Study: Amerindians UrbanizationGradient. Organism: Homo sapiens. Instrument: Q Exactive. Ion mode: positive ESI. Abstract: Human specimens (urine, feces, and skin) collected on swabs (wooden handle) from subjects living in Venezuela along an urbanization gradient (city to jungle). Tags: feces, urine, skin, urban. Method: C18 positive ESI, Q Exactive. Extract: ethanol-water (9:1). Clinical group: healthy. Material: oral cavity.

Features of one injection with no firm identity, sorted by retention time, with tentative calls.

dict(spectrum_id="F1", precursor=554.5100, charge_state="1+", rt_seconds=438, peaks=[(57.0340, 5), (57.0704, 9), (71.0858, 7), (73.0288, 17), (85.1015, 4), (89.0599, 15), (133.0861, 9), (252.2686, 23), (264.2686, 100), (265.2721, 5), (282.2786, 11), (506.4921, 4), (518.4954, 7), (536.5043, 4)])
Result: Small ions: 89.0599 C4H9O2+, 73.0288 C3H5O2+, 71.0858 C5H11+, 57.0704 C4H9+.

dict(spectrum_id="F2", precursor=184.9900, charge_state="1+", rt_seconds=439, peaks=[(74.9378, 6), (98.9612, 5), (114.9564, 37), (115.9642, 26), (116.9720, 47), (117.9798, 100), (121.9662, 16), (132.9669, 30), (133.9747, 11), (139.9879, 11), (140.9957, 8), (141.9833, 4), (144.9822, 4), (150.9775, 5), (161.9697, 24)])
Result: Likely inorganic or metal-containing ion.

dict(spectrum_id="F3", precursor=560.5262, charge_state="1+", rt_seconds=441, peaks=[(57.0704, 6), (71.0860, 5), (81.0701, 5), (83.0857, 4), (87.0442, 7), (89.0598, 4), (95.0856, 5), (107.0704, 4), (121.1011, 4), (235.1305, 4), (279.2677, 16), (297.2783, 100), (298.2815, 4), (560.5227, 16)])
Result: Small ions: 95.0856 C7H11+, 87.0442 C4H7O2+, 71.0860 C5H11+, 57.0704 C4H9+. Ranked ion formulas (unconfirmed): C33H70NO5+ (score 0.41, explains 88%).

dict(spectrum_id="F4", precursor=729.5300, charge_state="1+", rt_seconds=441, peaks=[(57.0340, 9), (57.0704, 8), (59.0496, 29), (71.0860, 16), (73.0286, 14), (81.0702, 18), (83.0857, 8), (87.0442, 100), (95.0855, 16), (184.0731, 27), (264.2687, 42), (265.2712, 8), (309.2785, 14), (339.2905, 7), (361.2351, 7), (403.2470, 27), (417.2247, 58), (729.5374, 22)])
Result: Small ions: 95.0855 C7H11+, 87.0442 C4H7O2+, 83.0857 C6H11+, 81.0702 C6H9+, 73.0286 C3H5O2+, 71.0860 C5H11+, 59.0496 C3H7O+, 57.0704 C4H9+, 57.0340 C3H5O+.

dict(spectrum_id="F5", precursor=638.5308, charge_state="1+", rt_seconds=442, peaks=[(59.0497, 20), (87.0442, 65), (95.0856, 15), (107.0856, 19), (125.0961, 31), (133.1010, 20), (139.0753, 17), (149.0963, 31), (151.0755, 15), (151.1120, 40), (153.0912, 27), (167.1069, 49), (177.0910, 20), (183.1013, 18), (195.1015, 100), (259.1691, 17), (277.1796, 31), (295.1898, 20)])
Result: Small ions: 151.1120 C10H15O+, 149.0963 C10H13O+, 107.0856 C8H11+, 95.0856 C7H11+, 87.0442 C4H7O2+, 59.0497 C3H7O+.

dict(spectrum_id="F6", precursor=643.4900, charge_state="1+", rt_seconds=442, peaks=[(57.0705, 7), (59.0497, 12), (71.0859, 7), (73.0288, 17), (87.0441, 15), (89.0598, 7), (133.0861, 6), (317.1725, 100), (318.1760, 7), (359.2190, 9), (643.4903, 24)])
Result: Small ions: 89.0598 C4H9O2+, 87.0441 C4H7O2+, 73.0288 C3H5O2+, 71.0859 C5H11+, 59.0497 C3H7O+, 57.0705 C4H9+. Ranked ion formulas (unconfirmed): C35H67N2O8+ (score 0.44, explains 93%).

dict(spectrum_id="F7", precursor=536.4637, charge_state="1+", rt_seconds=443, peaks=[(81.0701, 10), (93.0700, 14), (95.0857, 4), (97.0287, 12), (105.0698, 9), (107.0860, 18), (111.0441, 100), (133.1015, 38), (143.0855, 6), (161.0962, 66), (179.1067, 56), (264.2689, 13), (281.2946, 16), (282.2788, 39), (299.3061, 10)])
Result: Small ions: 143.0855 C11H11+, 111.0441 C6H7O2+, 107.0860 C8H11+, 105.0698 C8H9+, 97.0287 C5H5O2+, 93.0700 C7H9+, 81.0701 C6H9+.

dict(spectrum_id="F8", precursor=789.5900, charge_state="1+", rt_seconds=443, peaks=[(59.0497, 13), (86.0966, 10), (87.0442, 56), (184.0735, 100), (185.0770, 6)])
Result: Likely formula C46H81N2O6P ([M+H]+, ion C46H82N2O6P+). Class: Sphingolipids. A better scan would help confirm this.
Annotated peaks: 184.0735 C5H15NO4P+; 87.0442 C4H7O2+; 86.0966 C5H12N+; 59.0497 C3H7O+

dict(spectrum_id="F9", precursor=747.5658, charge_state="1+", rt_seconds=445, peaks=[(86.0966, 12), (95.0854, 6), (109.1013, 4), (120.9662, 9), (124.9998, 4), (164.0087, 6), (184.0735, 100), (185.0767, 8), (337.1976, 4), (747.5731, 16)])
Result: Tentative composition C40H80N2O8P+. Another ion of the same compound would help confirm this.
Annotated peaks: 747.5731 precursor; 184.0735 C5H15NO4P+; 124.9998 C2H6O4P+; 109.1013 C8H13+; 95.0854 C7H11+; 86.0966 C5H12N+

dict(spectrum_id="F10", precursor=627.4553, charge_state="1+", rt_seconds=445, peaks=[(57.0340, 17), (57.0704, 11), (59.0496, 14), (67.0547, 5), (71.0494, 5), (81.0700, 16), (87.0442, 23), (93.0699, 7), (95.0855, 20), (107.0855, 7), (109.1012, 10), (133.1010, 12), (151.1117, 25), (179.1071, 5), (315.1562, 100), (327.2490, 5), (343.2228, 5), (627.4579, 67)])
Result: Small ions: 151.1117 C10H15O+, 109.1012 C8H13+, 107.0855 C8H11+, 95.0855 C7H11+, 93.0699 C7H9+, 87.0442 C4H7O2+, 81.0700 C6H9+, 59.0496 C3H7O+, 57.0704 C4H9+, 57.0340 C3H5O+.

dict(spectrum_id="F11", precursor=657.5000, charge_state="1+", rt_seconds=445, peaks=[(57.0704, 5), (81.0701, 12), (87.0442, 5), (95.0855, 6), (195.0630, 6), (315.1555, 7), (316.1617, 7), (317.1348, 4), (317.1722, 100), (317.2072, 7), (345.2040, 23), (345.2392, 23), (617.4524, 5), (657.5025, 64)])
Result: Small ions: 95.0855 C7H11+, 81.0701 C6H9+.

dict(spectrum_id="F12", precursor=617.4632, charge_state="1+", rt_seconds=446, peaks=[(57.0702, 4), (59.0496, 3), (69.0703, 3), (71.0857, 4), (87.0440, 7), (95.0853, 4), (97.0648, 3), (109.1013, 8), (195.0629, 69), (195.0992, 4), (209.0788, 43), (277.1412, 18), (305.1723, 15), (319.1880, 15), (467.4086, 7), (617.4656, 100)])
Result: Small ions: 109.1013 C8H13+, 95.0853 C7H11+, 87.0440 C4H7O2+, 71.0857 C5H11+, 57.0702 C4H9+.

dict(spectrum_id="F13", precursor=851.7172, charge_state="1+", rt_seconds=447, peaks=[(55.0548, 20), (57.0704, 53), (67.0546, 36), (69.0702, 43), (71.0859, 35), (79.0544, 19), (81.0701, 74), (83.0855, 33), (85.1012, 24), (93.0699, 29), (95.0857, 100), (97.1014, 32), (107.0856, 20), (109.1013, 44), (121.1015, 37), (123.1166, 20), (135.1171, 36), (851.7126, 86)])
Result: Small ions: 135.1171 C10H15+, 123.1166 C9H15+, 109.1013 C8H13+, 107.0856 C8H11+, 97.1014 C7H13+, 95.0857 C7H11+, 93.0699 C7H9+, 85.1012 C6H13+, 83.0855 C6H11+, 81.0701 C6H9+, 79.0544 C6H7+, 71.0859 C5H11+, 69.0702 C5H9+, 67.0546 C5H7+, 57.0704 C4H9+, 55.0548 C4H7+.

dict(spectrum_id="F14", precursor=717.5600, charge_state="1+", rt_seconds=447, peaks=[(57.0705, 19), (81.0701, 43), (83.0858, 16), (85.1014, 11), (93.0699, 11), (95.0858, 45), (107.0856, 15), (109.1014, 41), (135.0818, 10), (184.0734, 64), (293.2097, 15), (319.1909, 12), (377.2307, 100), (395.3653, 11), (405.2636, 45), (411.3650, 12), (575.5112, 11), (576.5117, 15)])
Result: Small ions: 109.1014 C8H13+, 107.0856 C8H11+, 95.0858 C7H11+, 93.0699 C7H9+, 85.1014 C6H13+, 83.0858 C6H11+, 81.0701 C6H9+, 57.0705 C4H9+.

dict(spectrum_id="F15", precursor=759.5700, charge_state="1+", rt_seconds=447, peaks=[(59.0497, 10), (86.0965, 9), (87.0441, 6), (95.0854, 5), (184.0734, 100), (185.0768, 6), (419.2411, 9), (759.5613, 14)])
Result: Small ions: 87.0441 C4H7O2+, 86.0965 C5H12N+, 59.0497 C3H7O+.

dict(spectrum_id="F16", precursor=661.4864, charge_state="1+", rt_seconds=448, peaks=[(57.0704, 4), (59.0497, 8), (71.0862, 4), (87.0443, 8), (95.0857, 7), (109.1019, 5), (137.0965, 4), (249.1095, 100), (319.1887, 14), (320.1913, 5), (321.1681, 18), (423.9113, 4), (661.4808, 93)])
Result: Small ions: 95.0857 C7H11+, 87.0443 C4H7O2+, 59.0497 C3H7O+.

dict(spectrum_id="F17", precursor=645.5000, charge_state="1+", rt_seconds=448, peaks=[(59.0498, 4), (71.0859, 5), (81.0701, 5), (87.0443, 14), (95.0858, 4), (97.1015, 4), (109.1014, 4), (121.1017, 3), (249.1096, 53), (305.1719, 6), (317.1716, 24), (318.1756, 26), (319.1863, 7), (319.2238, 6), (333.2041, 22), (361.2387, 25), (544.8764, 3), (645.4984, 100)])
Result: Small ions: 109.1014 C8H13+, 97.1015 C7H13+, 95.0858 C7H11+, 87.0443 C4H7O2+, 81.0701 C6H9+, 71.0859 C5H11+, 59.0498 C3H7O+.

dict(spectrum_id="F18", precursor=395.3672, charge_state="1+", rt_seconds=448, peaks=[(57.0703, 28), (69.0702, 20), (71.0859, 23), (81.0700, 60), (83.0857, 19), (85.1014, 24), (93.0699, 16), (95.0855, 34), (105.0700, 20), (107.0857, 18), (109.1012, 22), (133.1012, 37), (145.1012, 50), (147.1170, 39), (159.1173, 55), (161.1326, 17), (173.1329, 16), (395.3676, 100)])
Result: Likely formula C29H50O2 ([M+H-2H2O]+, ion C29H47+). Class: Steroids and steroid derivatives.
Annotated peaks: 395.3676 precursor; 173.1329 C13H17+; 161.1326 C12H17+; 159.1173 C12H15+; 147.1170 C11H15+; 145.1012 C11H13+; 109.1012 C8H13+; 107.0857 C8H11+; 105.0700 C8H9+; 95.0855 C7H11+; 93.0699 C7H9+; 85.1014 C6H13+; 83.0857 C6H11+; 81.0700 C6H9+; 71.0859 C5H11+; 69.0702 C5H9+; 57.0703 C4H9+

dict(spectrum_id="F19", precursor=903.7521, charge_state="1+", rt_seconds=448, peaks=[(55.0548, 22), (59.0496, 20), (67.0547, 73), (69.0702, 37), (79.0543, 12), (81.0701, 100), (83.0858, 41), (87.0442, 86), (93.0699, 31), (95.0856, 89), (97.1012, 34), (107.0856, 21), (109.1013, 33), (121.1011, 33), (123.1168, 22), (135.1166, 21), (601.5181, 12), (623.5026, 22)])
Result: Small ions: 135.1166 C10H15+, 123.1168 C9H15+, 109.1013 C8H13+, 107.0856 C8H11+, 97.1012 C7H13+, 95.0856 C7H11+, 93.0699 C7H9+, 87.0442 C4H7O2+, 83.0858 C6H11+, 81.0701 C6H9+, 79.0543 C6H7+, 69.0702 C5H9+, 67.0547 C5H7+, 59.0496 C3H7O+, 55.0548 C4H7+.

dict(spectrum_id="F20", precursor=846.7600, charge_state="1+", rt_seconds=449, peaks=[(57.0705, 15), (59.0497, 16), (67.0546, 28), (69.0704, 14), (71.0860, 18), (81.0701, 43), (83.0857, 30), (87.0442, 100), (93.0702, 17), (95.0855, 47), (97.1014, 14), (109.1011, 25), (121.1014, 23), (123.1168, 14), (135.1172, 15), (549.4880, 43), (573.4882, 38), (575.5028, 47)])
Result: Tentative composition C53H100NO6+.
Annotated peaks: 575.5028 C37H67O4+; 573.4882 C37H65O4+; 549.4880 C35H65O4+; 135.1172 C10H15+; 123.1168 C9H15+; 109.1011 C8H13+; 97.1014 C7H13+; 95.0855 C7H11+; 93.0702 C7H9+; 87.0442 C4H7O2+; 83.0857 C6H11+; 81.0701 C6H9+; 71.0860 C5H11+; 69.0704 C5H9+; 67.0546 C5H7+; 59.0497 C3H7O+; 57.0705 C4H9+

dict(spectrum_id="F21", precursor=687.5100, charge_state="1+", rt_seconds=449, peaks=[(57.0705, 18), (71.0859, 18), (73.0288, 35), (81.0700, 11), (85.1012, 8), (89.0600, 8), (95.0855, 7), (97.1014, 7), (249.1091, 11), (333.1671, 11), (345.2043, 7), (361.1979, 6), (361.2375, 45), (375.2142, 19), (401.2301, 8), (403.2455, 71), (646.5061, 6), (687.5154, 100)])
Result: Small ions: 97.1014 C7H13+, 95.0855 C7H11+, 89.0600 C4H9O2+, 85.1012 C6H13+, 81.0700 C6H9+, 73.0288 C3H5O2+, 71.0859 C5H11+, 57.0705 C4H9+.

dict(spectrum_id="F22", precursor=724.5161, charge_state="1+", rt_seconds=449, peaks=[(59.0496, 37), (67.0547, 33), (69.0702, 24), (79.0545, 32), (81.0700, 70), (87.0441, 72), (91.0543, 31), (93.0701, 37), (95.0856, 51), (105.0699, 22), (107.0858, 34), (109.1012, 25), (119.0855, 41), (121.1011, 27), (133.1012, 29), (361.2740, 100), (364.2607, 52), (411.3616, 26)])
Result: Small ions: 119.0855 C9H11+, 109.1012 C8H13+, 107.0858 C8H11+, 105.0699 C8H9+, 95.0856 C7H11+, 93.0701 C7H9+, 91.0543 C7H7+, 87.0441 C4H7O2+, 81.0700 C6H9+, 79.0545 C6H7+, 69.0702 C5H9+, 67.0547 C5H7+, 59.0496 C3H7O+. Ranked ion formulas (unconfirmed): C44H70NO7+ (score 0.34, explains 100%).

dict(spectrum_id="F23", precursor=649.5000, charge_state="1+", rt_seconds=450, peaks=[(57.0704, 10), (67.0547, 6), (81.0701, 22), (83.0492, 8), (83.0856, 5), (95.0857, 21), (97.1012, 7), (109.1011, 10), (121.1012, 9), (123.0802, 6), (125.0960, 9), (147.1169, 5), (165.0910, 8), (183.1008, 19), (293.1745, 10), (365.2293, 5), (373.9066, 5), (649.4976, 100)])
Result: Small ions: 147.1169 C11H15+, 109.1011 C8H13+, 97.1012 C7H13+, 95.0857 C7H11+, 83.0856 C6H11+, 83.0492 C5H7O+, 81.0701 C6H9+, 67.0547 C5H7+, 57.0704 C4H9+.

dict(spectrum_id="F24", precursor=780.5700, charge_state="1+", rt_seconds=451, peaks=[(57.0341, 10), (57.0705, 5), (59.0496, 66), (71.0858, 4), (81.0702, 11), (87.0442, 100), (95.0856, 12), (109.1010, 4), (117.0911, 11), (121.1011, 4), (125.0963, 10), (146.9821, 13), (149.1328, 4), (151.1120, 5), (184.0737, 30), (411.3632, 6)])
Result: Small ions: 117.0911 C6H13O2+, 95.0856 C7H11+, 87.0442 C4H7O2+, 81.0702 C6H9+, 59.0496 C3H7O+, 57.0341 C3H5O+.

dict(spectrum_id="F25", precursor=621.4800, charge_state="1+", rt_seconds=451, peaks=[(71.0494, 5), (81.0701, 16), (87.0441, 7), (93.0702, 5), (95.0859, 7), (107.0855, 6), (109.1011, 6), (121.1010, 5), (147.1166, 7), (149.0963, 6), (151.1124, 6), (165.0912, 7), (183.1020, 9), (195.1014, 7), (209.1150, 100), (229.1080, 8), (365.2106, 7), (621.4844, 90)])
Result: Small ions: 151.1124 C10H15O+, 149.0963 C10H13O+, 147.1166 C11H15+, 109.1011 C8H13+, 107.0855 C8H11+, 95.0859 C7H11+, 93.0702 C7H9+, 87.0441 C4H7O2+, 81.0701 C6H9+, 71.0494 C4H7O+.
